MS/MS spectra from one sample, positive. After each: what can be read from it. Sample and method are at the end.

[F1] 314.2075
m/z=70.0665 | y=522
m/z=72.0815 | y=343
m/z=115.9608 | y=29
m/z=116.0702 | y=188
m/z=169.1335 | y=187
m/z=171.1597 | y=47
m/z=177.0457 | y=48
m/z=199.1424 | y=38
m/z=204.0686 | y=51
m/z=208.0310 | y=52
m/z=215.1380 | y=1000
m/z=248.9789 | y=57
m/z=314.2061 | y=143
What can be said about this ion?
Best ion formula, uncertain: C15H28N3O4+. This spectrum alone may not be enough to confirm it. (p = 0.79). Retention 181 s.
Possible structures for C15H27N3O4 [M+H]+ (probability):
Pro-Val-Val, CC(C)C(NC(=O)C(NC(=O)C1CCCN1)C(C)C)C(=O)O 43%
other 57%

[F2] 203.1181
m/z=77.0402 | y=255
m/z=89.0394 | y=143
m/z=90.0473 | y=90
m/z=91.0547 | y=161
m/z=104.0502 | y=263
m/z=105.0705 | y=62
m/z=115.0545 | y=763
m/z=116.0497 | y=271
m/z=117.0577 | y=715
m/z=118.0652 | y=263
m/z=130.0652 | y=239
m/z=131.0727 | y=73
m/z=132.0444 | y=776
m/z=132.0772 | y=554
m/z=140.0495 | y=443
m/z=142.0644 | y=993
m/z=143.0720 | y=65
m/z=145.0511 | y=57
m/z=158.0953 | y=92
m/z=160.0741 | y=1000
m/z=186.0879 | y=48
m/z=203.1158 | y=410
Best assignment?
Fragment formulas: 142.0644 C10H8N+, 140.0495 C10H6N+, 132.0444 C8H6NO+, 116.0497 C8H6N+, 115.0545 C9H7+, 104.0502 C7H6N+. The ion is C12H15N2O+. (p = 1.00). Retention 180 s.

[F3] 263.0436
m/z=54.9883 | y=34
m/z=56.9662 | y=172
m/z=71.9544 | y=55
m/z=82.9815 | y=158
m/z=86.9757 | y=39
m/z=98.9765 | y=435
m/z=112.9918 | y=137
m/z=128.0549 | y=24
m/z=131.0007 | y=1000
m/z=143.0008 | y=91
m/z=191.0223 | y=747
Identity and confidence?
Losses from the precursor: C5H8O4 to 131.0007, C6H12O6 to 82.9815. Retention 176 s.

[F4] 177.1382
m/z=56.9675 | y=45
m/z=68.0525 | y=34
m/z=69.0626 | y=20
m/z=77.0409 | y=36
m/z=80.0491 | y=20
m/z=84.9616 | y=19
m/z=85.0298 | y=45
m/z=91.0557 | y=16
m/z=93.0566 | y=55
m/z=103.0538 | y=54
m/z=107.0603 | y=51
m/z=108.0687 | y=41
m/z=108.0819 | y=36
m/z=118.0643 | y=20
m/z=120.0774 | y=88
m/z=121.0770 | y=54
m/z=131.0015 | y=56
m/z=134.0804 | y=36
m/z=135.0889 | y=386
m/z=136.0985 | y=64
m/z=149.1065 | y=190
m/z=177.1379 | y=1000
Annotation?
Losses from the precursor: C2H4 to 149.1065, C4H8 to 121.0770. The ion is C11H17N2+. A better scan would help confirm this. Retention 179 s.

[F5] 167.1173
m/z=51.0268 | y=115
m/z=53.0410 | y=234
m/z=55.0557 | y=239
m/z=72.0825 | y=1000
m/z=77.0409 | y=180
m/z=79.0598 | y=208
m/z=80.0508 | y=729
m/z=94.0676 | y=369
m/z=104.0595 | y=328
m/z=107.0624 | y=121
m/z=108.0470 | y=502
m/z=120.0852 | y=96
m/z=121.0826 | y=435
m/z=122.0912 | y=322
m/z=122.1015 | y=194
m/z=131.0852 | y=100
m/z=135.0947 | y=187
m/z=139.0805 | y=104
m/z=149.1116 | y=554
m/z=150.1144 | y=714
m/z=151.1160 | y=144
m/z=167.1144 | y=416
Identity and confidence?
Best ion formula, uncertain: C9H15N2O+. This spectrum alone may not be enough to confirm it. Some main peaks are unassigned, so the spectrum may be mixed. Retention 178 s.

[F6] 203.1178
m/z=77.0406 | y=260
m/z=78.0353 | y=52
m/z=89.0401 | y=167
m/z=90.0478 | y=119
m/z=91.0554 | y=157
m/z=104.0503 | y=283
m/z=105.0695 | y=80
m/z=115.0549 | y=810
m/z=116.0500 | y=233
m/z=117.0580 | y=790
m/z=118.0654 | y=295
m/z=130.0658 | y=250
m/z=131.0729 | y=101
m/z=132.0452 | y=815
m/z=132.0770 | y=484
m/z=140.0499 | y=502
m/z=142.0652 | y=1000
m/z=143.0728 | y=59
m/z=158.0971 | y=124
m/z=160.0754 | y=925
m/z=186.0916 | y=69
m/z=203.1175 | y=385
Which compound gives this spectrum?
Losses from the precursor: CH3NO to 158.0971. Assigned ions: 160.0754 C10H10NO+, 142.0652 C10H8N+, 132.0452 C8H6NO+, 115.0549 C9H7+. [M+H]+ of C12H14N2O; a weak lead is 2'-methylspiro[1H-indole-3,3'-pyrrolidine]-2-one, CC1NCCC12C(=O)Nc1ccccc12 or something close to it. (p = 0.51). Retention 181 s.
Possible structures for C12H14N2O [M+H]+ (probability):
2'-methylspiro[1H-indole-3,3'-pyrrolidine]-2-one, CC1NCCC12C(=O)Nc1ccccc12 35%
other 65%

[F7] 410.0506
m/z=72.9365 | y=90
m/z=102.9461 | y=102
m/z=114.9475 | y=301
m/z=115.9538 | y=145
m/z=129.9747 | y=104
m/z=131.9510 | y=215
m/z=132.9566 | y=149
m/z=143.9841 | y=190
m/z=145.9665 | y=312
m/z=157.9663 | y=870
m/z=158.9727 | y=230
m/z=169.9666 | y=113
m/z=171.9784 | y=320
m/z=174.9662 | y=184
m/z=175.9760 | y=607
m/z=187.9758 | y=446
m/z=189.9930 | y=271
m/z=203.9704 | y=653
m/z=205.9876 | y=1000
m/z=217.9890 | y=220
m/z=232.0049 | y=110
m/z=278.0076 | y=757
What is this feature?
Reads as inorganic or metal-containing ion. (p = 0.80). Retention 178 s.

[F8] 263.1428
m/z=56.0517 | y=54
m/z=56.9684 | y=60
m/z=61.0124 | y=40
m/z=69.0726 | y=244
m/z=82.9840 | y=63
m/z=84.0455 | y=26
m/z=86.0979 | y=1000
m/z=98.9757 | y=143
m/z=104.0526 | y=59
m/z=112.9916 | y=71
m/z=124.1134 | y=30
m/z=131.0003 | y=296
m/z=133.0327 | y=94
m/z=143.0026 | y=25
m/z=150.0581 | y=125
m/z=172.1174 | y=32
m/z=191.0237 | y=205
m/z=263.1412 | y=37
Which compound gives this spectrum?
The ion is C11H23N2O3S+. A better scan would help confirm this. Retention 181 s.

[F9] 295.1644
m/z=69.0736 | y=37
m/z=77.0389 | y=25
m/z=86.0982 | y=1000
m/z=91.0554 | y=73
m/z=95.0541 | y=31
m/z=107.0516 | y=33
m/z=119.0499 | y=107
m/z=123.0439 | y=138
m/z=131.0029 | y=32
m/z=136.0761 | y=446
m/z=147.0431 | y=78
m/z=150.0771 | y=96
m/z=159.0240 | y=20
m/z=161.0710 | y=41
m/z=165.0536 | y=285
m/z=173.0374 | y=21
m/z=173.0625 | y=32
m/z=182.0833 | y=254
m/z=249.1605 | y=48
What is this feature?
Main product ions: 136.0761 C8H10NO+, 123.0439 C7H7O2+. The ion is C15H23N2O4+. Retention 183 s.

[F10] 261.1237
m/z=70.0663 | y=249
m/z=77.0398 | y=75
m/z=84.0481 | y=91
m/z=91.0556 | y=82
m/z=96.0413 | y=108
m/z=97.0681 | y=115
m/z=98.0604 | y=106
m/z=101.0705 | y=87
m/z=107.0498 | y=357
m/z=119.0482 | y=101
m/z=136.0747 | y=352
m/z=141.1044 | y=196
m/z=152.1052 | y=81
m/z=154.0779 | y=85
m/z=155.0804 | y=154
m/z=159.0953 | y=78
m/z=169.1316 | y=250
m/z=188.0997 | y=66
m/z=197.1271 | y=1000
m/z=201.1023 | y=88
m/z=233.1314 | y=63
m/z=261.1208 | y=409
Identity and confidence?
Main product ions: 201.1023 C12H13N2O+, 119.0482 C8H7O+, 107.0498 C7H7O+, 101.0705 C4H9N2O+, 98.0604 C5H8NO+, 70.0663 C4H8N+. The ion is C14H17N2O3+. Retention 187 s.

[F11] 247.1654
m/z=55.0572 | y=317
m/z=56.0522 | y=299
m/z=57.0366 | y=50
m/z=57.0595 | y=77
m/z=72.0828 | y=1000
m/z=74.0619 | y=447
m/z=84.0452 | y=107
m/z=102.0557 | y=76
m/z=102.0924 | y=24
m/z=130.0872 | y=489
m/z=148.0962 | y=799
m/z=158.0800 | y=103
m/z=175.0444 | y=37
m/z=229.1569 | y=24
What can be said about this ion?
Low-mass fragments fit 148.0962 C6H14NO3+, 130.0872 C6H12NO2+, 102.0557 C4H8NO2+, 84.0452 C4H6NO+. Retention 179 s.

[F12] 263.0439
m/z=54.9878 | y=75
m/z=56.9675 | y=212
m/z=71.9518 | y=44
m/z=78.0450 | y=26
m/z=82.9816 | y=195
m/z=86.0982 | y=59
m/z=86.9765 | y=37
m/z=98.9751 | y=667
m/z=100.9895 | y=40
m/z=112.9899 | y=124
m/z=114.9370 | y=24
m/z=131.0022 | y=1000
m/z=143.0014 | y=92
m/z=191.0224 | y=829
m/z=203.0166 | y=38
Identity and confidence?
Losses from the precursor: C5H8O4 to 131.0022, C6H12O6 to 82.9816. Formula candidates: C7H11N4O5S+ (63% of fragment height). Retention 177 s.

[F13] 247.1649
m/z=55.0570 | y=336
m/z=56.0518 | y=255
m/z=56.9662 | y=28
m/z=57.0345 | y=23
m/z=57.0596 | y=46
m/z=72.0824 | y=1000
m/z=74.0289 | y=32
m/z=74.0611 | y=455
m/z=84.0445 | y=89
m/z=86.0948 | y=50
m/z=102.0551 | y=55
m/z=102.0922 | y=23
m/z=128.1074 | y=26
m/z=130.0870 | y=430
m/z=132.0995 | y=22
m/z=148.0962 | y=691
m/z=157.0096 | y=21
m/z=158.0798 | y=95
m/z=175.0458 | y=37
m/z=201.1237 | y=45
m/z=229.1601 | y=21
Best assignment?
Best ion formula, uncertain: C11H23N2O4+. This spectrum alone may not be enough to confirm it. Some main peaks are unassigned, so the spectrum may be mixed. Retention 177 s.

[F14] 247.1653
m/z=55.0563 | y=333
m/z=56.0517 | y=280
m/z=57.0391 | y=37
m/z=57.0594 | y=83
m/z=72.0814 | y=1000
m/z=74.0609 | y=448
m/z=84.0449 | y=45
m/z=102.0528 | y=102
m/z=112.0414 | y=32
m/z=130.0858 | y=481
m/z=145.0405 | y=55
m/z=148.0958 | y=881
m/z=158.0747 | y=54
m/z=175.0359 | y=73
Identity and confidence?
Low-mass fragments fit 74.0609 C3H8NO+, 72.0814 C4H10N+. Retention 181 s.

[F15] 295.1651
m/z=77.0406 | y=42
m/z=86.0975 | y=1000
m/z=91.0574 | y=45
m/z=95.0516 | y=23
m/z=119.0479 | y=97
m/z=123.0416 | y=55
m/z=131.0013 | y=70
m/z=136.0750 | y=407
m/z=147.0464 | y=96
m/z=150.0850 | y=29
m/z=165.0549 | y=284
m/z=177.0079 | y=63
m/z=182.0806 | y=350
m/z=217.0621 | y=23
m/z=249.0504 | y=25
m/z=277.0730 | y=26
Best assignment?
Fragment formulas: 182.0806 C9H12NO3+, 165.0549 C9H9O3+, 136.0750 C8H10NO+, 86.0975 C5H12N+. [M+H]+ of C15H22N2O4; a weak lead is H-Leu-Tyr-OH, CC(C)CC(N)C(=O)NC(Cc1ccc(O)cc1)C(=O)O or something close to it. Likely class: Carboxylic acids and derivatives. (p = 0.63). Retention 182 s.
Possible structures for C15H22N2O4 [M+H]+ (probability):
H-Leu-Tyr-OH, CC(C)CC(N)C(=O)NC(Cc1ccc(O)cc1)C(=O)O 63%
Ile-Tyr, CCC(C)C(N)C(=O)NC(Cc1ccc(O)cc1)C(=O)O 11%
other 26%

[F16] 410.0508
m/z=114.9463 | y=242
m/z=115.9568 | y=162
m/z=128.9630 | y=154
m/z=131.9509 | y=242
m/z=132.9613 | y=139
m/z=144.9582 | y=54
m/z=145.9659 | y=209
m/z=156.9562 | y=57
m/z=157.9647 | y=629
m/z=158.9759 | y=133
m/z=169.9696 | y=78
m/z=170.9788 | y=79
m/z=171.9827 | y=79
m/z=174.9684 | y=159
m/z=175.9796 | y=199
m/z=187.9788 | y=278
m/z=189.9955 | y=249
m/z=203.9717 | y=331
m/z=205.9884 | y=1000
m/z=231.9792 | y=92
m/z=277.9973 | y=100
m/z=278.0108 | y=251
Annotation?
Reads as inorganic or metal-containing ion. (p = 0.80). Retention 179 s.

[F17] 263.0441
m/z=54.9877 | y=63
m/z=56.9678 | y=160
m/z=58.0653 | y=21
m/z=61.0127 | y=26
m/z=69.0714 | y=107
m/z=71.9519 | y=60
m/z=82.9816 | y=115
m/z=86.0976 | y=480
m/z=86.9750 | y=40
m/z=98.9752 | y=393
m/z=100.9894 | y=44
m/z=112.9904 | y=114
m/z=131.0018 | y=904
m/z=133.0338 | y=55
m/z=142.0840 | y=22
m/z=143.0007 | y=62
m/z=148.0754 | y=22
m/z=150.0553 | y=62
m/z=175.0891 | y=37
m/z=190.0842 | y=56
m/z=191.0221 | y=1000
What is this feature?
Losses from the precursor: C5H8O4 to 131.0018, C6H12O6 to 82.9816. Retention 178 s.

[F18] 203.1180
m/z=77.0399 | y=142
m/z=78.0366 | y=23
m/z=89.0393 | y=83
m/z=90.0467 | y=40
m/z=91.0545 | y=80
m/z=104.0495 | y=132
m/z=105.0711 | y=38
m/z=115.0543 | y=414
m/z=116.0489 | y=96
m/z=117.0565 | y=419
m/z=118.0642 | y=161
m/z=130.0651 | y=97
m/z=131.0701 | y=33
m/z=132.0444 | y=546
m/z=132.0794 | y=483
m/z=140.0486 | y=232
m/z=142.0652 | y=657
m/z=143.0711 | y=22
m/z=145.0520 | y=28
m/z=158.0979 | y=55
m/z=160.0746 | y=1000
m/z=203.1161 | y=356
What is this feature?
Assigned ions: 142.0652 C10H8N+, 132.0444 C8H6NO+, 115.0543 C9H7+. The ion is C12H15N2O+. (p = 1.00). Retention 179 s.

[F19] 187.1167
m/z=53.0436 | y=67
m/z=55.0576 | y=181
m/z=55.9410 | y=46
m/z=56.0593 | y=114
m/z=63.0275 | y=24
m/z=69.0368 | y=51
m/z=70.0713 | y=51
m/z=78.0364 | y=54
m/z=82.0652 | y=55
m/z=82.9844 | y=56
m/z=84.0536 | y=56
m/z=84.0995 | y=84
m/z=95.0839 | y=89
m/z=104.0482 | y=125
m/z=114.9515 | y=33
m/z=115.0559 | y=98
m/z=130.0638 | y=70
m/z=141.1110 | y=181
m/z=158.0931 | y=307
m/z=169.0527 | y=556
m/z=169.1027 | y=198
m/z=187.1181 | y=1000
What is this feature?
Losses from the precursor: CH2O2 to 141.1110. Best ion formula, uncertain: C9H16NO3+. What was isolated is the M+1 isotope of that ion. Retention 176 s.

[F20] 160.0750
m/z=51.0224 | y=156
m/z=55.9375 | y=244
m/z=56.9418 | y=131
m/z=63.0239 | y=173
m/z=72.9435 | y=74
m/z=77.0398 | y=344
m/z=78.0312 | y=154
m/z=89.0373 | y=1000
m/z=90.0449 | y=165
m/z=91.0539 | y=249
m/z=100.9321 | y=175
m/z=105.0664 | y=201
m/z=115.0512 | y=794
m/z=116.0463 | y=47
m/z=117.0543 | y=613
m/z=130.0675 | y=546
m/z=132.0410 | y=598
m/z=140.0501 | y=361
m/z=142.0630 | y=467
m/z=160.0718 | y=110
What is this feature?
Assigned ions: 91.0539 C7H7+, 77.0398 C6H5+. The ion is C10H10NO+. Possibly formed in the source. Retention 180 s.

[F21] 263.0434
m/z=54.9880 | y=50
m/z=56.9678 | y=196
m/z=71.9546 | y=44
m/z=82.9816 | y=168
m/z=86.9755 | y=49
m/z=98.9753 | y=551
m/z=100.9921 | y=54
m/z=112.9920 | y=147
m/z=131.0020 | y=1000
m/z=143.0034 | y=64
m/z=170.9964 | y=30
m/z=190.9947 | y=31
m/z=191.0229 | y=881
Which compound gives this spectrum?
Losses from the precursor: C5H8O4 to 131.0020, C6H12O6 to 82.9816. Formula candidates: C6H17O7P2+ (67% of fragment height). Retention 176 s.

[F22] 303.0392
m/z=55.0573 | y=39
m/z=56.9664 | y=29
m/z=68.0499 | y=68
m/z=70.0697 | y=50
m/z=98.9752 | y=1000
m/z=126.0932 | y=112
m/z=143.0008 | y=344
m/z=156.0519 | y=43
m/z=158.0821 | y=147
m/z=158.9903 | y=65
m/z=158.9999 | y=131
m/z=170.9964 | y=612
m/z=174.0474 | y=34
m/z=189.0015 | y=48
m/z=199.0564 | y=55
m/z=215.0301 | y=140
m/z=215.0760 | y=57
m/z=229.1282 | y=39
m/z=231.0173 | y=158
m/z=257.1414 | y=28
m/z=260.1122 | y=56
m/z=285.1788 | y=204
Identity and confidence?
Losses from the precursor: C5H8O4 to 170.9964. Low-mass fragments fit 68.0499 C4H6N+. Retention 179 s.

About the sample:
Source given for the study: vinegar
Acquired on: Agilent 5977B,  TripleTOF5600
Material: commercial vinegar
Title: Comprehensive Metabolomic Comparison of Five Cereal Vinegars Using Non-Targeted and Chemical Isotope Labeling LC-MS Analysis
